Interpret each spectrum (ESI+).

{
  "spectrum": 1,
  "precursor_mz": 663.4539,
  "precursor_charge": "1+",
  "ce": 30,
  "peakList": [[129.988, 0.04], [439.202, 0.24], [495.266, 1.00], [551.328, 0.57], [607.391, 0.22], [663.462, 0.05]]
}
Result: [M+H]+ of C42H63O4P, probably Tris(2,4-di-tert-butylphenyl)phosphate, CC(C)(C)c1ccc(OP(=O)(Oc2ccc(C(C)(C)C)cc2C(C)(C)C)Oc2ccc(C(C)(C)C)cc2C(C)(C)C)c(C(C)(C)C)c1. Class: Organic phosphoric acids and derivatives. RT 21.5 min.
Annotated peaks: m/z 439.202 C26H32O4P+; m/z 495.266 C30H40O4P+; m/z 551.328 C34H48O4P+; m/z 607.391 C38H56O4P+ (loss of C4H8)
Chance of each structure for C42H63O4P [M+H]+: Tris(2,4-di-tert-butylphenyl)phosphate, CC(C)(C)c1ccc(OP(=O)(Oc2ccc(C(C)(C)C)cc2C(C)(C)C)Oc2ccc(C(C)(C)C)cc2C(C)(C)C)c(C(C)(C)C)c1 80%; tris(3,5-ditert-butylphenyl) phosphate, CC(C)(C)c1cc(OP(=O)(Oc2cc(C(C)(C)C)cc(C(C)(C)C)c2)Oc2cc(C(C)(C)C)cc(C(C)(C)C)c2)cc(C(C)(C)C)c1 4%; something else 16%

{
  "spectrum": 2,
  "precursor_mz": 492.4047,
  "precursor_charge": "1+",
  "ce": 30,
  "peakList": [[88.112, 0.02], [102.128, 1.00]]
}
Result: Best ion formula, uncertain: C30H54NO4+. RT 21.5 min.
Annotated peaks: m/z 102.128 C6H16N+

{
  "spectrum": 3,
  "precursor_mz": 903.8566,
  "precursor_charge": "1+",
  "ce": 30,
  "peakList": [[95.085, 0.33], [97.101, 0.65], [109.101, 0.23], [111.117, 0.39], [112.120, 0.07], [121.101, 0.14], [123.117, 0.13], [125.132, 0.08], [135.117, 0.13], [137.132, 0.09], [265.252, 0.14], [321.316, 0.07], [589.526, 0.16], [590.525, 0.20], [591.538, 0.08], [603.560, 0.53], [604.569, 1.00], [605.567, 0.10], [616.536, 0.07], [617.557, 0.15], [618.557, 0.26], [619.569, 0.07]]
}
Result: Best ion formula, uncertain: C58H112NO5+. The selected precursor is its M+1 isotope peak. RT 21.5 min.

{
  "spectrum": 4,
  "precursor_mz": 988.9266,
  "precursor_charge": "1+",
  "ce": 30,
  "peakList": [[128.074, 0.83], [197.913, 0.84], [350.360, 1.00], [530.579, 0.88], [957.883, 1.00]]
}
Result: Ion C63H122NO6+, likely [M+NH4]+ of C63H118O6; structure open. Much of the strong signal is not assigned to this ion. RT 21.5 min.

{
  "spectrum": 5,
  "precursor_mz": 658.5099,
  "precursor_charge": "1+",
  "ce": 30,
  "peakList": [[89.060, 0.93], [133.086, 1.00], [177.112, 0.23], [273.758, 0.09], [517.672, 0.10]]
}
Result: Ion C33H72NO11+, likely [M+NH4]+ of C33H68O11; structure open. Class: Organooxygen compounds. RT 21.5 min.
Annotated peaks: m/z 89.060 C4H9O2+; m/z 133.086 C6H13O3+; m/z 177.112 C8H17O4+
Chance of each structure for C33H68O11 [M+NH4]+: C13-Alcohol-10-ethoxylate, CCCCCCCCCCCCCOCCOCCOCCOCCOCCOCCOCCOCCOCCOCCO 22%; something else 78%

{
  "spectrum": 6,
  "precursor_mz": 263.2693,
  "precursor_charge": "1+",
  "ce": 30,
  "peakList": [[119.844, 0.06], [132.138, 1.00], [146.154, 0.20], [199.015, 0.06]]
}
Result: Best ion formula, uncertain: C14H35N2O2+. This scan alone may not settle the call. RT 21.6 min.
Annotated peaks: m/z 132.138 C7H18NO+; m/z 146.154 C8H20NO+

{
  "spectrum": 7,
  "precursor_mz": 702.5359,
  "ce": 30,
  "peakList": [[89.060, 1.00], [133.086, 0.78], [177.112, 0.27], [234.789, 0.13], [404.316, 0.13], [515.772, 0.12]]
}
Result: Ion C35H76NO12+, likely [M+NH4]+ of C35H72O12; structure open. RT 21.6 min.
Annotated peaks: m/z 89.060 C4H9O2+; m/z 133.086 C6H13O3+; m/z 177.112 C8H17O4+
Chance of each structure for C35H72O12 [M+NH4]+: CCCCCCCCCCCCCOCCOCCOCCOCCOCCOCCOCCOCCOCCOCCOCCO 46%; CC(C)CCCCCCCCCCOCCOCCOCCOCCOCCOCCOCCOCCOCCOCCOCCO 4%; something else 50%

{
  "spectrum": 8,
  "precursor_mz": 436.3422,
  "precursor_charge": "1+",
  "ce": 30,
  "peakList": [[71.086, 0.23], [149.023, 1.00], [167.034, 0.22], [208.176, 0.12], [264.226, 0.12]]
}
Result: Ion C26H46NO4+, likely [M+NH4]+ of C26H42O4; structure open. Class: Benzene and substituted derivatives. RT 21.6 min.
Annotated peaks: m/z 71.086 C5H11+; m/z 149.023 C8H5O3+; m/z 167.034 C8H7O4+
Chance of each structure for C26H42O4 [M+NH4]+: Dinonyl phthalate, CCCCCCCCCOC(=O)c1ccccc1C(=O)OCCCCCCCCC 11%; Octyl decyl phthalate, CCCCCCCCCCOC(=O)c1ccccc1C(=O)OCCCCCCCC 5%; 1-O-heptyl 2-O-undecyl benzene-1,2-dicarboxylate, CCCCCCCCCCCOC(=O)c1ccccc1C(=O)OCCCCCCC 4%; bis(2-ethylheptyl) benzene-1,2-dicarboxylate, CCCCCC(CC)COC(=O)c1ccccc1C(=O)OCC(CC)CCCCC 3%; something else 77%

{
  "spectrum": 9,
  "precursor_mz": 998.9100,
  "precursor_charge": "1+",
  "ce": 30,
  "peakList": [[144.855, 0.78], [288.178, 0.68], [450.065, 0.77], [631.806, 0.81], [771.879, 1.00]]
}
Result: Best ion formula, uncertain: C64H120NO6+. This scan alone may not settle the call. RT 21.6 min.

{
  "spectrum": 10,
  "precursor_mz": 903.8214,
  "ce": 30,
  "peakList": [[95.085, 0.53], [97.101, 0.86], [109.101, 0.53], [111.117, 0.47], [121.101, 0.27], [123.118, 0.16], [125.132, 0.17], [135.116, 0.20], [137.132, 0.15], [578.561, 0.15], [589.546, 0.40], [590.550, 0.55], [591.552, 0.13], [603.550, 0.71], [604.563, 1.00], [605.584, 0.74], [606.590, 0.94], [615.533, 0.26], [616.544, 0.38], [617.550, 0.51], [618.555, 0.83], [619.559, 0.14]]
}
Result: Ion formula C57H108NO6+; adduct and structure open. The selected precursor is its M+1 isotope peak. The spectrum may be mixed. RT 21.6 min.

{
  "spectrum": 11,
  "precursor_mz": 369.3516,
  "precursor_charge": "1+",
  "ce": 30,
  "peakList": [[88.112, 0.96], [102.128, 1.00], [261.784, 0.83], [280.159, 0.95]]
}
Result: Ion formula C27H45+; adduct and structure open. This scan alone may not settle the call. Much of the strong signal is not assigned to this ion. RT 21.6 min.

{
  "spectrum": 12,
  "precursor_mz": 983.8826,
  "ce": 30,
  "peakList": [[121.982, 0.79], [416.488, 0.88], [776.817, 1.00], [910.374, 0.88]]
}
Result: Best ion formula, uncertain: C63H116NO6+. The selected precursor is its M+1 isotope peak. RT 21.6 min.

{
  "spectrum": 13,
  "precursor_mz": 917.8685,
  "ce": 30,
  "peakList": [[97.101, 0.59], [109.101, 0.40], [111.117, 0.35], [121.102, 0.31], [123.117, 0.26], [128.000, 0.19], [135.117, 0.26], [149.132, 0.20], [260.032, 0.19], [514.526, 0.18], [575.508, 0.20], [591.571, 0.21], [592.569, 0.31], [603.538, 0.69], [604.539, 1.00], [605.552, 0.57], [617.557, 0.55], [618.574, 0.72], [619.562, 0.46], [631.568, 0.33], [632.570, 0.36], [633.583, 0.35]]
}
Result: Best ion formula, uncertain: C59H114NO5+. The selected precursor is its M+1 isotope peak. RT 21.6 min.

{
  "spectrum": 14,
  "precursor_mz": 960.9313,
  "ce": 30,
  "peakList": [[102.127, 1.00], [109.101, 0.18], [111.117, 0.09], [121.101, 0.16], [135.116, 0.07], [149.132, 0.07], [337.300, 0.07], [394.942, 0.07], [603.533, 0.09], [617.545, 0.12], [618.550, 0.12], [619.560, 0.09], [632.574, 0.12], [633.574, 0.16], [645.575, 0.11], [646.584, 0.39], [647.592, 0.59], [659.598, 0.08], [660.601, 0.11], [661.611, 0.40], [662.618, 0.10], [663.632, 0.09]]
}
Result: By mass alone: 149.132 C11H17+, 135.116 C10H15+, 121.101 C9H13+, 111.117 C8H15+, 109.101 C8H13+, 102.127 C6H16N+. The spectrum may be mixed. RT 21.6 min.

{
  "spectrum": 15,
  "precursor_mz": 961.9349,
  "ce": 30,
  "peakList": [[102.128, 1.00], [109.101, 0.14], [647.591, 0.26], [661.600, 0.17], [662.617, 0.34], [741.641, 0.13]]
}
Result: By mass alone: 109.101 C8H13+, 102.128 C6H16N+. The spectrum may be mixed. RT 21.6 min.

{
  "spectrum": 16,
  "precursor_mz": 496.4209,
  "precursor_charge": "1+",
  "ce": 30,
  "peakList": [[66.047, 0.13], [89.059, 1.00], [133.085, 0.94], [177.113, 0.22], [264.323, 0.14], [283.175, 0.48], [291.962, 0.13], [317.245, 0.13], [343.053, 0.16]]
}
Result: Ion C26H58NO7+, likely [M+NH4]+ of C26H54O7; structure open. RT 21.6 min.
Annotated peaks: m/z 283.175 C12H27O7+
Chance of each structure for C26H54O7 [M+NH4]+: 3,6,9,12,15,18-Hexaoxadotriacontan-1-ol, CCCCCCCCCCCCCCOCCOCCOCCOCCOCCOCCO 30%; CCCCCCCCCCCCC(C)OCCOCCOCCOCCOCCOCCO (in silico) 7%; something else 63%

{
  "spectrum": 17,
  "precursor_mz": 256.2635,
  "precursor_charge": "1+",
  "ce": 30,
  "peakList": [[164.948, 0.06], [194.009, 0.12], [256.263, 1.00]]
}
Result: Best ion formula, uncertain: C16H34NO+. Possibly formed in the source. RT 21.6 min.

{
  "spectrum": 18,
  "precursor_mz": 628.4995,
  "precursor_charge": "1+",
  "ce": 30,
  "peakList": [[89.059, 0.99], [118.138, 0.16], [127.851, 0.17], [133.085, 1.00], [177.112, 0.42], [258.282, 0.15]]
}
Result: [M+NH4]+ of C32H66O10; a weak lead is CCCCCCCCCCCCCCOCCOCCOCCOCCOCCOCCOCCOCCOCCO or something close to it. Class: Organooxygen compounds. RT 21.6 min.
Annotated peaks: m/z 89.059 C4H9O2+; m/z 133.085 C6H13O3+; m/z 177.112 C8H17O4+
Chance of each structure for C32H66O10 [M+NH4]+: CCCCCCCCCCCCCCOCCOCCOCCOCCOCCOCCOCCOCCOCCO 64%; something else 36%

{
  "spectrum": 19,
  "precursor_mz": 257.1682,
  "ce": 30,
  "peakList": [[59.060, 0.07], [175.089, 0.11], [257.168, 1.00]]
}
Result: Ion C13H25N2OS+, likely [M+H]+ of C13H24N2OS; structure open. This scan alone may not settle the call. RT 21.6 min.
Annotated peaks: m/z 59.060 C2H7N2+; m/z 175.089 C7H15N2OS+ (loss of C6H10); m/z 257.168 C13H25N2OS+ precursor

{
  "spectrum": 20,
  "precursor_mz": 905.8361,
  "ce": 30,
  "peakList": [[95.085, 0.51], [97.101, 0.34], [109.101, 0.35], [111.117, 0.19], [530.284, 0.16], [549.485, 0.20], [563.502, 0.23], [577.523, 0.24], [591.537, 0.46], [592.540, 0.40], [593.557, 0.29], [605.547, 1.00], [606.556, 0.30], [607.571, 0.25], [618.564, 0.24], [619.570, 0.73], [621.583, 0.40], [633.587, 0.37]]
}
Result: Ion formula C57H110NO6+; adduct and structure open. The selected precursor is its M+1 isotope peak. The spectrum may be mixed. RT 21.6 min.

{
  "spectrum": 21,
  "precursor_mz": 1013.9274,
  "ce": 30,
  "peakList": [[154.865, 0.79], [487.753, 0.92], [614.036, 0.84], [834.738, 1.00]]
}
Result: Best ion formula, uncertain: C65H122NO6+. The selected precursor is its M+1 isotope peak. RT 21.6 min.

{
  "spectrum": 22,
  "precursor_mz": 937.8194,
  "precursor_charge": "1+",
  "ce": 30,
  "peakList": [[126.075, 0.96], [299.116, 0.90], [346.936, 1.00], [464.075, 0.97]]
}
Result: Ion formula C59H110NaO6+; adduct and structure open. This ion alone may not settle the call. Much of the strong signal is not assigned to this ion. RT 21.6 min.

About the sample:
Organism or sample type: Caenorhabditis elegans
Instrument: Thermo Orbitrap ID-X Tribrid
Medium: NGM plates with OP50, 51 mM NaCl
Genotype: osm-8(dr170) mutant
Material: whole worms (day 1 adults)
Time: day 1 adult
Method: positive mode lipidomics, C18
Sample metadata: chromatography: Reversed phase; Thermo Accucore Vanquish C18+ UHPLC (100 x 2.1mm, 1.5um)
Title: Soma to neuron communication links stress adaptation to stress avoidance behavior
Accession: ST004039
